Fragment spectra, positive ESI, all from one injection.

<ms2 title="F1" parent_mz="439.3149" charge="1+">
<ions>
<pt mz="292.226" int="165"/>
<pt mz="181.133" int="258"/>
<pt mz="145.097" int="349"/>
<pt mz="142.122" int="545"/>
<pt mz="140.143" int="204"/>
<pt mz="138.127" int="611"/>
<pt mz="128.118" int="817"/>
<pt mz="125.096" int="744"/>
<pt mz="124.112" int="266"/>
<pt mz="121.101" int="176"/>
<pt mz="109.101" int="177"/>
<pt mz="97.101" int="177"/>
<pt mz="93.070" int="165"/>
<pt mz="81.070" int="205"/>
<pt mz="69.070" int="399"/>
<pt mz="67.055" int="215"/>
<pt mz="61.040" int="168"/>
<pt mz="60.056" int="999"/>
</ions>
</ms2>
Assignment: By mass alone: 145.097 C6H13N2O2+, 140.143 C9H18N+, 138.127 C9H16N+, 128.118 C6H14N3+, 124.112 C8H14N+, 109.101 C8H13+, 97.101 C7H13+, 93.070 C7H9+, 81.070 C6H9+, 69.070 C5H9+, 67.055 C5H7+. No confident formula. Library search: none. RT = 3.4 min

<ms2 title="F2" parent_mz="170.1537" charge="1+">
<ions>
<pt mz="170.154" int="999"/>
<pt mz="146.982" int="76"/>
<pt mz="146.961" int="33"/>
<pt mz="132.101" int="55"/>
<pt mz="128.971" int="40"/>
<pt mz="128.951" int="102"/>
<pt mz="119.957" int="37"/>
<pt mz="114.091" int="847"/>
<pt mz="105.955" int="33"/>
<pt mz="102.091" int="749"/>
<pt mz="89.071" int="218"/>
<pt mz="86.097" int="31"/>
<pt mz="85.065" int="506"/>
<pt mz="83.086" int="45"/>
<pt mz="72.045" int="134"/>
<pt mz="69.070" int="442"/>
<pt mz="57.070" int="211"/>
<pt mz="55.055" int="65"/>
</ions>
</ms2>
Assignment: By mass alone: 102.091 C5H12NO+, 85.065 C5H9O+, 83.086 C6H11+, 72.045 C3H6NO+, 69.070 C5H9+, 57.070 C4H9+, 55.055 C4H7+. No confident formula. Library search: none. RT = 3.4 min

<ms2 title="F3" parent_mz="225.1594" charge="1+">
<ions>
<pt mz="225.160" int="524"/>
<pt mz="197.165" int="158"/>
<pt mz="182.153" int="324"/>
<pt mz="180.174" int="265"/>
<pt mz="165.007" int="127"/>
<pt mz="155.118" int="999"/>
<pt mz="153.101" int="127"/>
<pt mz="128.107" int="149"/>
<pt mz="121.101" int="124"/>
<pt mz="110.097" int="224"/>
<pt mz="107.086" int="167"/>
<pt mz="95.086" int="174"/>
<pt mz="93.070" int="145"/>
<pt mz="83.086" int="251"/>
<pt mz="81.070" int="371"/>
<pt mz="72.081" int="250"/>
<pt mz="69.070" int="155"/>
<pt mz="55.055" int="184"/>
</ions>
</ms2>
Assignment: By mass alone: 110.097 C7H12N+, 107.086 C8H11+, 95.086 C7H11+, 93.070 C7H9+, 83.086 C6H11+, 81.070 C6H9+, 72.081 C4H10N+, 69.070 C5H9+, 55.055 C4H7+. No confident formula. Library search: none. RT = 3.4 min

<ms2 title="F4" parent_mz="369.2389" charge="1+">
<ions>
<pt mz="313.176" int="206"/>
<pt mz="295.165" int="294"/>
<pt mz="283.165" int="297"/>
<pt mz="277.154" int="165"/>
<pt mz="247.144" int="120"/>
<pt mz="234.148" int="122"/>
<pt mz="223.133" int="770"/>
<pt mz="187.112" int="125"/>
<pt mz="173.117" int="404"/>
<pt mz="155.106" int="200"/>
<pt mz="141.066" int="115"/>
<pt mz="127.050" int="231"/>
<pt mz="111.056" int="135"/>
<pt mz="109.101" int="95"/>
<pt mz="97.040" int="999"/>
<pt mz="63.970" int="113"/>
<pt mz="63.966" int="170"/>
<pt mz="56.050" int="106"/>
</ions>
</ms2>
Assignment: By mass alone: 141.066 C6H9N2O2+, 127.050 C5H7N2O2+, 111.056 C5H7N2O+, 109.101 C8H13+, 97.040 C4H5N2O+, 56.050 C3H6N+. No confident formula. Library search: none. RT = 3.5 min

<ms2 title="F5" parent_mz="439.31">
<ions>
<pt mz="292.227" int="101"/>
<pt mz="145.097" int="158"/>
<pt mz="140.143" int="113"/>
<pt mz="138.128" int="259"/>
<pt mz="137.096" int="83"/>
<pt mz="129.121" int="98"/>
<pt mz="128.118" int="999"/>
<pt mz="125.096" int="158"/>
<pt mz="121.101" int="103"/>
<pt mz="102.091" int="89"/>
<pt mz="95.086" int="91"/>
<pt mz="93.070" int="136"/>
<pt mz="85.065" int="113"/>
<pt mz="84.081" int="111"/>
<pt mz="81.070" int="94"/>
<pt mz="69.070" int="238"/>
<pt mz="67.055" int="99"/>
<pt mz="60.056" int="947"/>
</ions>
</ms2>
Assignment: By mass alone: 145.097 C6H13N2O2+, 140.143 C9H18N+, 138.128 C9H16N+, 128.118 C6H14N3+, 102.091 C5H12NO+, 95.086 C7H11+, 93.070 C7H9+, 85.065 C5H9O+, 84.081 C5H10N+, 81.070 C6H9+, 69.070 C5H9+, 67.055 C5H7+. No confident formula. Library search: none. RT = 3.5 min

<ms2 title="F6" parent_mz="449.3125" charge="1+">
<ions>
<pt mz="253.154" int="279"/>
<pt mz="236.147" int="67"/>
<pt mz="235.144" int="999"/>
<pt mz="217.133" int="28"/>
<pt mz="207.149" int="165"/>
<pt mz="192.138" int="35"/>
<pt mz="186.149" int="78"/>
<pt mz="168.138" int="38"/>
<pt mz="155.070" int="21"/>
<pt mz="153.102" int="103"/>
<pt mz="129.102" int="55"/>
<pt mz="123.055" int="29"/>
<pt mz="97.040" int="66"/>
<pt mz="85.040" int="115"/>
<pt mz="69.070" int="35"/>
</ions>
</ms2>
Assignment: By mass alone: 129.102 C6H13N2O+, 97.040 C4H5N2O+, 85.040 C3H5N2O+. No confident formula. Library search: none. RT = 3.5 min

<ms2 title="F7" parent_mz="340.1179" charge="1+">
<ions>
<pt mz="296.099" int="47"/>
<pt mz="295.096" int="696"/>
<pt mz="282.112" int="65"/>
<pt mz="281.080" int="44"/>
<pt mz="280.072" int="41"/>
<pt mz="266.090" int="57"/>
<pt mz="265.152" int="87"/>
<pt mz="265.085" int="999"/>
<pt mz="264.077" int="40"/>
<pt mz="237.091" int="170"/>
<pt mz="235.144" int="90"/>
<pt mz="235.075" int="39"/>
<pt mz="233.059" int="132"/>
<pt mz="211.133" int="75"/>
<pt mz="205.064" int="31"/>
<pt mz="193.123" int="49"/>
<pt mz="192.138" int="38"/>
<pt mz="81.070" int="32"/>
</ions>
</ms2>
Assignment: No confident formula. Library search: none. RT = 3.5 min

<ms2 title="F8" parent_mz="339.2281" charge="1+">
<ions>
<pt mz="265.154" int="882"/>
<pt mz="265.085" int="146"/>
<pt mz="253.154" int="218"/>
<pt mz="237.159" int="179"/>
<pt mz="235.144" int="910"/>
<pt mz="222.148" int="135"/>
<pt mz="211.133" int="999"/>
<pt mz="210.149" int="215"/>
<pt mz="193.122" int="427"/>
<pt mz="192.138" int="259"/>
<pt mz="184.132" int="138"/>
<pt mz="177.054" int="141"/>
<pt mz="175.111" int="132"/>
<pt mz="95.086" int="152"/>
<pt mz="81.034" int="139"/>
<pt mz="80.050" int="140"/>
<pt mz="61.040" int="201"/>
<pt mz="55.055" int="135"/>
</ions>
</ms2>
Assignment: By mass alone: 95.086 C7H11+, 81.034 C5H5O+, 80.050 C5H6N+, 55.055 C4H7+. No confident formula. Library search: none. RT = 3.6 min

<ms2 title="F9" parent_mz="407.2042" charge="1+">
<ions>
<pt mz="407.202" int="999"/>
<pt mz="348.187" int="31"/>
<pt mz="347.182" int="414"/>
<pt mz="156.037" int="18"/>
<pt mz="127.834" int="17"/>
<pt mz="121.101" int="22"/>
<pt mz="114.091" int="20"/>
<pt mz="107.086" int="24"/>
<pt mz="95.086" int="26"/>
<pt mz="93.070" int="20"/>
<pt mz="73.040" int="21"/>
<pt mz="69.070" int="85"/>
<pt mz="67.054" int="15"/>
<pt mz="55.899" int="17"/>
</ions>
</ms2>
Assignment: By mass alone: 107.086 C8H11+, 95.086 C7H11+, 73.040 C2H5N2O+, 69.070 C5H9+. No confident formula. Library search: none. RT = 3.7 min

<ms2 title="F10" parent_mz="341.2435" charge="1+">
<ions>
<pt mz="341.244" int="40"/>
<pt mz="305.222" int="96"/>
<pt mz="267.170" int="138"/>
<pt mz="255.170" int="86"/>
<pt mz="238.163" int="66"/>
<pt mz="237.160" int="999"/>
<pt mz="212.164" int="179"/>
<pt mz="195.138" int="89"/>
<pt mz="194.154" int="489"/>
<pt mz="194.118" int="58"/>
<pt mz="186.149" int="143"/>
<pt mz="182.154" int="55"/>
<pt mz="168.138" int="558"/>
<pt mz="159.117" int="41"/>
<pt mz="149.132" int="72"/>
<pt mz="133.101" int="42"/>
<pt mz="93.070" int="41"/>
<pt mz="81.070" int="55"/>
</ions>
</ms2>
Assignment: By mass alone: 149.132 C11H17+, 81.070 C6H9+. No confident formula. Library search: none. RT = 3.7 min

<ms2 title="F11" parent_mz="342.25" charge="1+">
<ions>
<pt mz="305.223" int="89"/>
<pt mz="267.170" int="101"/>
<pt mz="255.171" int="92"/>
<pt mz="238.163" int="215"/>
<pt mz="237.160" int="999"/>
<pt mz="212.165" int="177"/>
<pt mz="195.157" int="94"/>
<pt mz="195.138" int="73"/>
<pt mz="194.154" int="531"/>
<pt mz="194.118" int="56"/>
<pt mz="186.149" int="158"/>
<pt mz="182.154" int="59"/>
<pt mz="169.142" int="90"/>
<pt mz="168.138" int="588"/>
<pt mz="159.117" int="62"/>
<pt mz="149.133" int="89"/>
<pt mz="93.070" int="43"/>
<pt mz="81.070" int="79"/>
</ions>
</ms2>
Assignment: By mass alone: 159.117 C12H15+, 149.133 C11H17+, 81.070 C6H9+. No confident formula. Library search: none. RT = 3.7 min

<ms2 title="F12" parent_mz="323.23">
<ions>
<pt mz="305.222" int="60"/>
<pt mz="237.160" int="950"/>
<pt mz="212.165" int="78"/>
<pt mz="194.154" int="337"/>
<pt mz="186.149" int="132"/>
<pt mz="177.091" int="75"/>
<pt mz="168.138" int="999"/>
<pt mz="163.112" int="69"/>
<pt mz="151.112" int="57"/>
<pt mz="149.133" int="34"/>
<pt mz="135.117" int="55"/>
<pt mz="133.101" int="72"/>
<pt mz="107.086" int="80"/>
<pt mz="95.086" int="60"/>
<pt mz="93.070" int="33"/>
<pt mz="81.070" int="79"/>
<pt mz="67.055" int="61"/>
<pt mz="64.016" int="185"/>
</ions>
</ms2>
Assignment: By mass alone: 107.086 C8H11+, 95.086 C7H11+, 81.070 C6H9+, 67.055 C5H7+. No confident formula. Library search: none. RT = 3.7 min

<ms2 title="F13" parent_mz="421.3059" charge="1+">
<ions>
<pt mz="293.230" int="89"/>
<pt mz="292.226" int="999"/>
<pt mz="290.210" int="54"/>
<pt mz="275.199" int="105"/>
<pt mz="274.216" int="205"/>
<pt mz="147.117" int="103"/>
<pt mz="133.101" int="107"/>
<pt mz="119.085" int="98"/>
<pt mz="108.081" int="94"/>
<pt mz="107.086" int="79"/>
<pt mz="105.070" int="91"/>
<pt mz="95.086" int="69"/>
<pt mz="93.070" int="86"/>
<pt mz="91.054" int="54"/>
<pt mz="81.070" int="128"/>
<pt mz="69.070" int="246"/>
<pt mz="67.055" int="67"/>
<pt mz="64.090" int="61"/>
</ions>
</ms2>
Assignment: By mass alone: 147.117 C11H15+, 119.085 C9H11+, 108.081 C7H10N+, 107.086 C8H11+, 105.070 C8H9+, 95.086 C7H11+, 93.070 C7H9+, 91.054 C7H7+, 81.070 C6H9+, 69.070 C5H9+, 67.055 C5H7+. No confident formula. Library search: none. RT = 3.8 min

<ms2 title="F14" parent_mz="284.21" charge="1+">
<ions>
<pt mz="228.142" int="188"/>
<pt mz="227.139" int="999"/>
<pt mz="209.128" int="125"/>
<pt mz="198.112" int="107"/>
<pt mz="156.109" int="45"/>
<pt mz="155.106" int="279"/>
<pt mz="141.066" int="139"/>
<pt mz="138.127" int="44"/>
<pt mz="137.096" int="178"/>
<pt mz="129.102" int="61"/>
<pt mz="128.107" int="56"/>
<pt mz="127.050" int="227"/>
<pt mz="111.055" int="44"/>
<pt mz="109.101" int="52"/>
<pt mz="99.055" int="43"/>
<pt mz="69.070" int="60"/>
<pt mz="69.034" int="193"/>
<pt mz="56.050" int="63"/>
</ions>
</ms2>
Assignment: By mass alone: 109.101 C8H13+, 69.070 C5H9+, 69.034 C4H5O+, 56.050 C3H6N+. No confident formula. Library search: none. RT = 3.8 min

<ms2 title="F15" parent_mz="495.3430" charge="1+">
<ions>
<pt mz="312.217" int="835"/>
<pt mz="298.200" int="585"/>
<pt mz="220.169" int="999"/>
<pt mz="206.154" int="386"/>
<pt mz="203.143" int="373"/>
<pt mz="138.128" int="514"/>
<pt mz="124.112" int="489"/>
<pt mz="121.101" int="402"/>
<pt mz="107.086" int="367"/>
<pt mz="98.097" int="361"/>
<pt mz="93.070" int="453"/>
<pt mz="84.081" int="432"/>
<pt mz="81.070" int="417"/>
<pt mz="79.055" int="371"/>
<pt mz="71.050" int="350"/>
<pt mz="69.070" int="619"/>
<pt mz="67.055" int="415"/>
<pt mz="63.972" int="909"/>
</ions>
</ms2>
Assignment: By mass alone: 138.128 C9H16N+, 124.112 C8H14N+, 107.086 C8H11+, 98.097 C6H12N+, 93.070 C7H9+, 84.081 C5H10N+, 81.070 C6H9+, 79.055 C6H7+, 71.050 C4H7O+, 69.070 C5H9+, 67.055 C5H7+. No confident formula. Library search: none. RT = 3.8 min

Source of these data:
Sample origin: Euphorbiaceae
MS platform: Q-Exactive Plus
Preparation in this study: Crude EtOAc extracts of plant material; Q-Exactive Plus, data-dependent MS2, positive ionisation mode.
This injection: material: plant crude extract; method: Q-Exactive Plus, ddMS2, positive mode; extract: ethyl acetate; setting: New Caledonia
Study: New Caledonian Euphorbiaceae part1
